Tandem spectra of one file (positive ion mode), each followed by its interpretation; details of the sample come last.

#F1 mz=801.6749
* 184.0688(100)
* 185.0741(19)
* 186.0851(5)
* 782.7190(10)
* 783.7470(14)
Tentative composition C46H92N2O6P+. The selected precursor is its M+2 isotope peak. Elutes at 23.0 min.

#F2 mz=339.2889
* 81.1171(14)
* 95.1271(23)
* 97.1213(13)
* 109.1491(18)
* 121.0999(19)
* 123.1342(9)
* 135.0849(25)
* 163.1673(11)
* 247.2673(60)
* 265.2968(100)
The ion is C21H39O3+. This scan alone may not settle the call. Elutes at 23.4 min.

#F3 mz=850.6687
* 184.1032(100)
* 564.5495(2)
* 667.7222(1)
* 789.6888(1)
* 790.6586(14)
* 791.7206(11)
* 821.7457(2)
Tentative composition C50H93NO7P+. This scan alone may not settle the call. Some main peaks are unassigned, so the spectrum may be mixed. Elutes at 23.1 min.

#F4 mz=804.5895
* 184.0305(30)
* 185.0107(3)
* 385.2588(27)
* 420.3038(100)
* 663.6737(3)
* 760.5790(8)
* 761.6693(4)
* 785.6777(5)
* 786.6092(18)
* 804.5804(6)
Tentative composition C47H83NO7P+. Elutes at 22.9 min.

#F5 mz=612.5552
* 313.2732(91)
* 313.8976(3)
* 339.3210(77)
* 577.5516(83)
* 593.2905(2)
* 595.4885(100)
Tentative composition C37H74NO5+. Some main peaks are unassigned, so the spectrum may be mixed. Elutes at 23.4 min.

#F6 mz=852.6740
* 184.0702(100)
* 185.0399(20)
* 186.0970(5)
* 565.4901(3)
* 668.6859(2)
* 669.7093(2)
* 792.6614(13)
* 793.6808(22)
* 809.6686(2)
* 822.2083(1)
Tentative composition C50H93NO7P+. The selected precursor is its M+2 isotope peak. Elutes at 23.0 min.

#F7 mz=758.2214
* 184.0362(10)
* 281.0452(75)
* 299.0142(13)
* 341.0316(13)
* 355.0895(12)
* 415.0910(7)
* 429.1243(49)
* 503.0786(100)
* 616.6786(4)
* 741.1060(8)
Reads as siloxane background ion. This scan alone may not settle the call. Elutes at 22.9 min.

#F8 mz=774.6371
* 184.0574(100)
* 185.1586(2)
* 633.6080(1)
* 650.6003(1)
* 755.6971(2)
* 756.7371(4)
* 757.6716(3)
Tentative composition C44H89NO7P+. This scan alone may not settle the call. Elutes at 23.1 min.

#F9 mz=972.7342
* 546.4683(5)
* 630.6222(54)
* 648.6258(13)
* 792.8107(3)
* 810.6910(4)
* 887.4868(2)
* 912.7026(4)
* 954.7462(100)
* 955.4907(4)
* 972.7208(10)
The ion is C54H102NO13+. This scan alone may not settle the call. Some main peaks are unassigned, so the spectrum may be mixed. Elutes at 23.1 min.

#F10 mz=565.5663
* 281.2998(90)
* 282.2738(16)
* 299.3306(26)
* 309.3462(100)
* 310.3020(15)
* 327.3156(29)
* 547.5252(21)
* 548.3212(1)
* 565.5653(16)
The ion is C36H73N2O2+. This scan alone may not settle the call. Some main peaks are unassigned, so the spectrum may be mixed. Elutes at 22.9 min.

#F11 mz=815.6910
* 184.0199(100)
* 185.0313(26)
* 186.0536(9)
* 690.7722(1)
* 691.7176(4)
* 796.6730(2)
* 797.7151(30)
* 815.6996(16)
Tentative composition C47H94N2O6P+. The selected precursor is its M+2 isotope peak. Elutes at 23.1 min.

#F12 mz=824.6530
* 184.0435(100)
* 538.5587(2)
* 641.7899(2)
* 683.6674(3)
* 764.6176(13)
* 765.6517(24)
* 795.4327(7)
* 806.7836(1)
Tentative composition C48H91NO7P+. Elutes at 23.2 min.
Annotated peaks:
765.6517 C47H90O5P+ loss of CHNO2

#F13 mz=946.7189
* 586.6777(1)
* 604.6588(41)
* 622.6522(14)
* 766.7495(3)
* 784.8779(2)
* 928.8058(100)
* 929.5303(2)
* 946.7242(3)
The ion is C52H100NO13+. This scan alone may not settle the call. Some main peaks are unassigned, so the spectrum may be mixed. Elutes at 23.1 min.

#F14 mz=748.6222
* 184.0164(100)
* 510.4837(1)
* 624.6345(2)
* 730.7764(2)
Probably PC O-34:0, C42H86NO7P, as [M+H]+. This scan alone may not settle the call. Elutes at 23.0 min.
Annotated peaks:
184.0164 C7H7NO3P+

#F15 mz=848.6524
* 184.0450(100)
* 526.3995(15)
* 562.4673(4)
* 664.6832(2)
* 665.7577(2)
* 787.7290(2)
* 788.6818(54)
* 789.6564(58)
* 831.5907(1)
The ion is C50H91NO7P+. This scan alone may not settle the call. Elutes at 22.8 min.

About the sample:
Organism: Homo sapiens
Mass spectrometer: LTQ Velos ETD
Material: blood plasma
Method: LC-MS/MS lipidomics positive mode
Clinical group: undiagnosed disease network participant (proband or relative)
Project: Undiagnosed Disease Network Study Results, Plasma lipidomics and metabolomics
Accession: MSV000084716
